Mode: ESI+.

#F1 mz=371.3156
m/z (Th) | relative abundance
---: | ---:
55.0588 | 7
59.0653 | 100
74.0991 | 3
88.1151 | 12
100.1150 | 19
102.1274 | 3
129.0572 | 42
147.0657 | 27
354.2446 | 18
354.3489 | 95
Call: The ion is C22H43O4+. A better scan would help confirm this. Eluted at 312 s.

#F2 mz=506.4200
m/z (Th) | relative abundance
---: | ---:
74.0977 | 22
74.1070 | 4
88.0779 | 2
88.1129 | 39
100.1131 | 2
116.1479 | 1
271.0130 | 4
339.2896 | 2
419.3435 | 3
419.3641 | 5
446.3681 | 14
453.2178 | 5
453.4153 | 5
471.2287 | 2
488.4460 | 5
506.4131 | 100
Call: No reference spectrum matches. Formula: undetermined. Fragments with one fitting formula: 100.1131 C6H14N+, 88.1129 C5H14N+, 74.0977 C4H12N+. Eluted at 307 s.

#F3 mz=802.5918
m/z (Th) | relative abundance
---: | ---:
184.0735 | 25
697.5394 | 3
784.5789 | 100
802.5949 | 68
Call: Ion formula probably C44H85NO9P+. Eluted at 312 s.

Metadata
Organism or sample type: Homo sapiens
This injection: material: postmortem serum; clinical group: Sudden Infant Death Syndrome; method: positive mode
Study: Metabolomics Workbench ST000673 - GNPS - Lipidomics in (SIDS) Sudden Infant Death Syndrome
Tags: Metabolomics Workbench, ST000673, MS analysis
